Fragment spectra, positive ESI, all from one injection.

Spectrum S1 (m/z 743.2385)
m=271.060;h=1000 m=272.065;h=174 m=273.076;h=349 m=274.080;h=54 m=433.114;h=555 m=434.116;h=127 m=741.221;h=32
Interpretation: Likely formula C33H42O19 ([M+H]+, ion C33H43O19+). Likely class: Flavonoids. Observed at 212 s.
Structure candidates for C33H42O19 [M+H]+, most likely first: CC1OC(OCC2OC(Oc3cc(O)c4c(c3)OC(c3ccc(OC5OC(CO)C(O)C(O)C5O)cc3)CC4=O)C(O)C(O)C2O)C(O)C(O)C1O, p=0.08 | CC1OC(OC2C(Oc3cc(O)c4c(c3)OC(c3ccc(O)cc3)CC4=O)OC(COC3OC(CO)C(O)C(O)C3O)C(O)C2O)C(O)C(O)C1O (in silico), p=0.08 | CC1OC(OC2C(Oc3cc(O)c4c(c3)OC(c3ccc(O)cc3)CC4=O)OC(CO)C(O)C2O)C(O)C(O)C1OC1OC(CO)C(O)C(O)C1O, p=0.06 | CC1OC(OC2C(Oc3cc(O)c4c(c3)OC(c3ccc(OC5OC(CO)C(O)C(O)C5O)cc3)CC4=O)OC(CO)C(O)C2O)C(O)C(O)C1O, p=0.04 | not listed, p=0.74
Fragment ions: 271.060 = C15H11O5+ | 273.076 = C15H13O5+ | 433.114 = C21H21O10+

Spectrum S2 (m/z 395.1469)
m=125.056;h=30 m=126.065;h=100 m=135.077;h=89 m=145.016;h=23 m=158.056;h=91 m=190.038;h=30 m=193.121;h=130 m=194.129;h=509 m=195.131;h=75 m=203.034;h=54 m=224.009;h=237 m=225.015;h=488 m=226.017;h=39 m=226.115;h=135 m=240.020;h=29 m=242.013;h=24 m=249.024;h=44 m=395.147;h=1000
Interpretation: The ion is C21H24NaO6+. Likely class: Coumarins and derivatives. Observed at 333 s.
Fragment ions: 135.077 = C7H12NaO+ | 193.121 = C10H18NaO2+ | 203.034 = C11H7O4+ | 225.015 = C11H6NaO4+ | 395.147 = C21H24NaO6+ (precursor)

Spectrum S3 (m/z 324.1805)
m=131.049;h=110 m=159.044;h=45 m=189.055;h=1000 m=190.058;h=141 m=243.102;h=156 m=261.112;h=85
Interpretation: The ion is C17H26NO5+. Some main peaks are unassigned, so the spectrum may be mixed. Observed at 323 s.

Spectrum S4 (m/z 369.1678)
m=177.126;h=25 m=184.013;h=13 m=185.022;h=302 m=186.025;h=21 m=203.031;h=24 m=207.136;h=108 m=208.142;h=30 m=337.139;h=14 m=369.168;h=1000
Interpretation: Tentatively COC(C)(C)C(O)CCC(C)=CCOc1ccc2ccc(=O)oc2c1 (C20H26O5, [M+Na]+). Observed at 356 s.
Structure candidates for C20H26O5 [M+Na]+, most likely first: COC(C)(C)C(O)CCC(C)=CCOc1ccc2ccc(=O)oc2c1, p=0.55 | not listed, p=0.45
Fragment ions: 177.126 = C10H18NaO+ | 185.022 = C9H6NaO3+ | 203.031 = C9H8NaO4+ | 207.136 = C11H20NaO2+ | 369.168 = C20H26NaO5+ (precursor)

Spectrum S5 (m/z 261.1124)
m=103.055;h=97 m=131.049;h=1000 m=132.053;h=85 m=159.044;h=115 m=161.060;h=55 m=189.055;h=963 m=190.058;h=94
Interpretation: Tentatively Isomeranzin, COc1ccc2ccc(=O)oc2c1CC(=O)C(C)C or a related isomer (C15H16O4, [M+H]+). Observed at 257 s.
Structure candidates, most likely first: Meranzin, COc1ccc2ccc(=O)oc2c1CC(O)C(C)(C)O as [M+H-H2O]+, p=0.13 | Isomeranzin, COc1ccc2ccc(=O)oc2c1CC(=O)C(C)C as [M+H]+, p=0.09 | Meranzin, COc1ccc2ccc(=O)oc2c1CC1OC1(C)C as [M+H]+, p=0.08 | not listed, p=0.70
Fragment ions: 103.055 = C8H7+ | 131.049 = C9H7O+ | 159.044 = C10H7O2+ | 161.060 = C10H9O2+ | 189.055 = C11H9O3+

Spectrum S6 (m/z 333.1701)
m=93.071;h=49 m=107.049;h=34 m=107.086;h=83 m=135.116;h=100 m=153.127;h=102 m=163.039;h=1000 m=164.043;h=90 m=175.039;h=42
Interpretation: Tentatively Marmin, CC(=CCOc1ccc2ccc(=O)oc2c1)CCC(O)C(C)(C)O (C19H24O5, [M+H]+). Observed at 313 s.
Structure candidates for C19H24O5 [M+H]+, most likely first: Marmin, CC(=CCOc1ccc2ccc(=O)oc2c1)CCC(O)C(C)(C)O, p=0.62 | not listed, p=0.38
Fragment ions: 93.071 = C7H9+ | 107.086 = C8H11+ | 135.116 = C10H15+ | 153.127 = C10H17O+ | 163.039 = C9H7O3+ | 175.039 = C10H7O3+

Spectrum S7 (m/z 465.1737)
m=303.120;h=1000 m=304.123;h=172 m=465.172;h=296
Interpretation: Likely formula C21H30O10 ([M+Na]+, ion C21H30NaO10+). A better scan would help confirm this. Observed at 254 s.
Fragment ions: 303.120 = C15H20NaO5+ | 465.172 = C21H30NaO10+ (precursor)

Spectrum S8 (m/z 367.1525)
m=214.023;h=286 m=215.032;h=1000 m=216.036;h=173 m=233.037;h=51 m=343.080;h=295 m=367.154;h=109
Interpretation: Ion formula probably C20H24NaO5+. Observed at 363 s.
Structure candidates for C20H24O5 [M+Na]+, most likely first: C=C(CCOc1c(OC)ccc2ccc(=O)oc12)CCC1OC1(C)C, p=0.12 | COc1c(OCC=C(C)CCC2OC2(C)C)ccc2ccc(=O)oc12, p=0.09 | not listed, p=0.79
Fragment ions: 215.032 = C10H8NaO4+ | 367.154 = C20H24NaO5+ (precursor)

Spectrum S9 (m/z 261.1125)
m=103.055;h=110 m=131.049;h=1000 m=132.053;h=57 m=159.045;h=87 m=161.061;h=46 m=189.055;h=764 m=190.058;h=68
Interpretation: Tentatively Isomeranzin, COc1ccc2ccc(=O)oc2c1CC(=O)C(C)C or a related isomer (C15H16O4, [M+H]+). Likely class: Coumarins and derivatives. Observed at 294 s.
Structure candidates, most likely first: Meranzin, COc1ccc2ccc(=O)oc2c1CC(O)C(C)(C)O as [M+H-H2O]+, p=0.13 | Isomeranzin, COc1ccc2ccc(=O)oc2c1CC(=O)C(C)C as [M+H]+, p=0.09 | Meranzin, COc1ccc2ccc(=O)oc2c1CC1OC1(C)C as [M+H]+, p=0.08 | not listed, p=0.70
Fragment ions: 103.055 = C8H7+ | 131.049 = C9H7O+ | 159.045 = C10H7O2+ | 161.061 = C10H9O2+ | 189.055 = C11H9O3+

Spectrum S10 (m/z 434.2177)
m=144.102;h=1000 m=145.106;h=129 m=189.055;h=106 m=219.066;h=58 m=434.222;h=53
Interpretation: Ion formula probably C23H32NO7+. Observed at 263 s.
Fragment ions: 144.102 = C7H14NO2+ | 189.055 = C11H9O3+ | 219.066 = C12H11O4+ | 434.222 = C23H32NO7+ (precursor)

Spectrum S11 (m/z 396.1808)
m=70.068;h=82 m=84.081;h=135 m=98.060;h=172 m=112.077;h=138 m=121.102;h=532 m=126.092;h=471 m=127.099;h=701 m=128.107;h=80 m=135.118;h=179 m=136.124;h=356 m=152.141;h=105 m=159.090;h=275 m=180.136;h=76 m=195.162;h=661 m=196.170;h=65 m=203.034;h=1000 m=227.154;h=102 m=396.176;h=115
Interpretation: By mass alone: 126.092 C7H12NO+, 121.102 C9H13+, 98.060 C5H8NO+, 84.081 C5H10N+. Observed at 307 s.

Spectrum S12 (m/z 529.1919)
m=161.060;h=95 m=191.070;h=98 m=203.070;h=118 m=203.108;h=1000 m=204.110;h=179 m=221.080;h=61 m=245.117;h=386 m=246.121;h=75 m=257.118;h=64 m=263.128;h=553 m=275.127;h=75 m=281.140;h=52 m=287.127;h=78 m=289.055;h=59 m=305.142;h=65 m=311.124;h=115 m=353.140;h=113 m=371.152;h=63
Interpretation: Ion formula probably C24H33O13+. Observed at 269 s.
Fragment ions: 161.060 = C10H9O2+ | 191.070 = C11H11O3+ | 203.070 = C12H11O3+ | 203.108 = C13H15O2+ | 221.080 = C12H13O4+ | 245.117 = C15H17O3+ | 257.118 = C16H17O3+ | 263.128 = C15H19O4+ | 275.127 = C16H19O4+ | 289.055 = C11H13O9+ | 353.140 = C21H21O5+

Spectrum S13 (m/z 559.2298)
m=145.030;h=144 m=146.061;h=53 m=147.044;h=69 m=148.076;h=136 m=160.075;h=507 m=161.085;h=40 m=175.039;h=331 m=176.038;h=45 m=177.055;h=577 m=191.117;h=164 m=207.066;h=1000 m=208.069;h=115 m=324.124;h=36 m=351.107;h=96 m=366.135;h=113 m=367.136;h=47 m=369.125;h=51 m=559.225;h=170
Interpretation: Likely formula C28H34N2O10 ([M+H]+, ion C28H35N2O10+). Observed at 228 s.
Structure candidates for C28H34N2O10 [M+H]+, most likely first: CNCCc1c[nH]c2ccc(OC3OC(COC(=O)C=Cc4cc(OC)c(O)c(OC)c4)C(O)C(O)C3O)cc12 (in silico), p=0.16 | not listed, p=0.84
Fragment ions: 145.030 = C9H5O2+ | 146.061 = C9H8NO+ | 147.044 = C9H7O2+ | 148.076 = C9H10NO+ | 160.075 = C10H10NO+ | 175.039 = C10H7O3+ | 177.055 = C10H9O3+ | 207.066 = C11H11O4+ | 351.107 = C17H19O8+ | 366.135 = C21H20NO5+ | 559.225 = C28H35N2O10+ (precursor)

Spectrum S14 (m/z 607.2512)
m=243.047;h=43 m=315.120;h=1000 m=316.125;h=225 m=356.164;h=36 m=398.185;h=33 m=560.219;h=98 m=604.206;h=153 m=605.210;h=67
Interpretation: Ion formula probably C32H40NaO10+. Observed at 295 s.
Fragment ions: 315.120 = C16H20NaO5+

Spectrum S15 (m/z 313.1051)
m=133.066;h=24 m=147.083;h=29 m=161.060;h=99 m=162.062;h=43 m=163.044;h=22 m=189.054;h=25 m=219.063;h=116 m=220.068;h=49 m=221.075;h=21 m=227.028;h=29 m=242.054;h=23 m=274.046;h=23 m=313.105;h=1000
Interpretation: The ion is C16H18NaO5+. Another ion of the same compound would help confirm this. Observed at 338 s.

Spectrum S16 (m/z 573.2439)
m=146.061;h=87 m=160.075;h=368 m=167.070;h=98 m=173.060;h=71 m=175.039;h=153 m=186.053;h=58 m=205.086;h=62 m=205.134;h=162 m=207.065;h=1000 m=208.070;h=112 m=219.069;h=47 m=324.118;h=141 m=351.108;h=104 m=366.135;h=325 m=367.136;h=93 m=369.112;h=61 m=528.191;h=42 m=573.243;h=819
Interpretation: Likely formula C29H36N2O10 ([M+H]+, ion C29H37N2O10+). Observed at 229 s.
Fragment ions: 146.061 = C9H8NO+ | 160.075 = C10H10NO+ | 167.070 = C9H11O3+ | 173.060 = C11H9O2+ | 175.039 = C10H7O3+ | 205.086 = C12H13O3+ | 205.134 = C12H17N2O+ | 207.065 = C11H11O4+ | 351.108 = C17H19O8+ | 366.135 = C21H20NO5+ | 573.243 = C29H37N2O10+ (precursor)

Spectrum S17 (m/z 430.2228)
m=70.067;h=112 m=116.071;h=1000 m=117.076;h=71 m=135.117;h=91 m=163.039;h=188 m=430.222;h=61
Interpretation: Likely formula C24H31NO6 ([M+H]+, ion C24H32NO6+). Likely class: Carboxylic acids and derivatives. Observed at 287 s.
Fragment ions: 116.071 = C5H10NO2+ | 135.117 = C10H15+ | 163.039 = C9H7O3+ | 430.222 = C24H32NO6+ (precursor)

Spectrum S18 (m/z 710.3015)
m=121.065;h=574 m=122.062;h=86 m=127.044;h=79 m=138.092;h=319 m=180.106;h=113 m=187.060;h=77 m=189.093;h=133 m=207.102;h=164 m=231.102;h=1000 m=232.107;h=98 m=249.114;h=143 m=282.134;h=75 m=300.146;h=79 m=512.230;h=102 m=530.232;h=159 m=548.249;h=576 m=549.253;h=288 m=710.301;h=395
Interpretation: Neutral losses: C6H10O5 to 548.249. By mass alone: 138.092 C8H12NO+, 121.065 C8H9O+. Observed at 213 s.

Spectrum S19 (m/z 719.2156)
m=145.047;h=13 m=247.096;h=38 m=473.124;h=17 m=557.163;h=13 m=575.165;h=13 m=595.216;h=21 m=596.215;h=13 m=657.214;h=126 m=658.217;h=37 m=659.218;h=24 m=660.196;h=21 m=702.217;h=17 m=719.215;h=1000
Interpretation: Likely formula C32H40O17 ([M+Na]+, ion C32H40NaO17+). A better scan would help confirm this. Observed at 273 s.
Structure candidates for C32H40O17 [M+Na]+, most likely first: Sesamolinol 4'-O-b-glucosyl (1->6)-O-b-glucoside, COc1cc(OC2OCC3C(c4ccc5c(c4)OCO5)OCC23)ccc1OC1OC(COC2OC(CO)C(O)C(O)C2O)C(O)C(O)C1O, p=0.27 | not listed, p=0.73
Fragment ions: 145.047 = C4H10NaO4+ | 247.096 = C14H15O4+ | 557.163 = C26H30NaO12+ | 595.216 = C30H36NaO11+ | 657.214 = C31H38NaO14+ | 702.217 = C32H39NaO16+• | 719.215 = C32H40NaO17+ (precursor)

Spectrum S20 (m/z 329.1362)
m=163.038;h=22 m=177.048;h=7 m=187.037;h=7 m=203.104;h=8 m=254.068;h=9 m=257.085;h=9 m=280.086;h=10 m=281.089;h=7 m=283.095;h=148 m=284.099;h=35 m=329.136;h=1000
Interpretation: Tentatively CCOC(C)(C)C(O)Cc1c(OC)ccc2ccc(=O)oc12 (C17H22O5, [M+Na]+). Likely class: Coumarins and derivatives. Another ion of the same compound would help confirm this. Observed at 322 s.
Fragment ions: 187.037 = C9H8NaO3+ | 203.104 = C11H16NaO2+ | 283.095 = C15H16NaO4+ | 329.136 = C17H22NaO5+ (precursor)

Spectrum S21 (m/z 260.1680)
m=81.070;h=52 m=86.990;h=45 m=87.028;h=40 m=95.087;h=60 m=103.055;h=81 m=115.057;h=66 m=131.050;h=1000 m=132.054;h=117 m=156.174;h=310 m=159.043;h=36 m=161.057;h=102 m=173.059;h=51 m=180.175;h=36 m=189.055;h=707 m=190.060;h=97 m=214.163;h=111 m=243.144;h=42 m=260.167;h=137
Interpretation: Neutral losses: CH2O2 to 214.163. By mass alone: 156.174 C10H22N+, 81.070 C6H9+. Observed at 334 s.

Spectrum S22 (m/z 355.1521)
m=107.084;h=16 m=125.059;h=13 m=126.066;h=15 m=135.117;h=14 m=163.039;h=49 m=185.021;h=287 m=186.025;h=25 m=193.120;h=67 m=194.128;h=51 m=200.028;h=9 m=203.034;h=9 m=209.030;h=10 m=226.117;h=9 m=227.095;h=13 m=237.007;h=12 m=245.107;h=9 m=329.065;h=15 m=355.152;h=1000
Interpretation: Tentatively Marmin, CC(=CCOc1ccc2ccc(=O)oc2c1)CCC(O)C(C)(C)O (C19H24O5, [M+Na]+). Likely class: Coumarins and derivatives. Observed at 312 s.
Structure candidates for C19H24O5 [M+Na]+, most likely first: Marmin, CC(=CCOc1ccc2ccc(=O)oc2c1)CCC(O)C(C)(C)O, p=0.67 | not listed, p=0.33
Fragment ions: 125.059 = C7H9O2+ | 135.117 = C10H15+ | 163.039 = C9H7O3+ | 185.021 = C9H6NaO3+ | 193.120 = C10H18NaO2+ | 355.152 = C19H24NaO5+ (precursor)

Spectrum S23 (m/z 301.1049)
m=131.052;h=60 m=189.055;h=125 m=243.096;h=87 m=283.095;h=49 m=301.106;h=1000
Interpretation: Tentatively Meranzin, COc1ccc2ccc(=O)oc2c1CC(O)C(C)(C)O or a related isomer (C15H18O5, [M+Na]+). Likely class: Coumarins and derivatives. Observed at 260 s.
Structure candidates for C15H18O5 [M+Na]+, most likely first: Meranzin, COc1ccc2ccc(=O)oc2c1CC(O)C(C)(C)O, p=0.46 | 8-(2,3-dihydroxypentyl)-7-methoxychromen-2-one, CCC(O)C(O)Cc1c(OC)ccc2ccc(=O)oc12, p=0.05 | not listed, p=0.49
Fragment ions: 189.055 = C11H9O3+ | 283.095 = C15H16NaO4+ | 301.106 = C15H18NaO5+ (precursor)

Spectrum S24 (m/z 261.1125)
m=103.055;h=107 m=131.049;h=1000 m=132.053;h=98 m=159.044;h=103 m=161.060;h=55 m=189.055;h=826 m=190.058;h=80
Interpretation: Tentatively Isomeranzin, COc1ccc2ccc(=O)oc2c1CC(=O)C(C)C or a related isomer (C15H16O4, [M+H]+). Likely class: Coumarins and derivatives. Observed at 315 s.
Structure candidates, most likely first: Meranzin, COc1ccc2ccc(=O)oc2c1CC(O)C(C)(C)O as [M+H-H2O]+, p=0.13 | Isomeranzin, COc1ccc2ccc(=O)oc2c1CC(=O)C(C)C as [M+H]+, p=0.09 | Meranzin, COc1ccc2ccc(=O)oc2c1CC1OC1(C)C as [M+H]+, p=0.08 | not listed, p=0.70
Fragment ions: 103.055 = C8H7+ | 131.049 = C9H7O+ | 159.044 = C10H7O2+ | 161.060 = C10H9O2+ | 189.055 = C11H9O3+

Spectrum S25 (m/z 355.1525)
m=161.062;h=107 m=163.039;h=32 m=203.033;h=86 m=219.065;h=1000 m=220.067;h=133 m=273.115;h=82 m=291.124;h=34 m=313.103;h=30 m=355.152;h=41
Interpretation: Ion formula probably C19H24NaO5+. Observed at 342 s.
Fragment ions: 203.033 = C11H7O4+ | 219.065 = C12H11O4+ | 355.152 = C19H24NaO5+ (precursor)

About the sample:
Source given for the study: food metagenome
Mass spectrometer: maXis
Material: conventional grapefruit; peel only (Trader Joes)
Method: dilution 1x
Dataset: GFOP - subsets - Qemistree
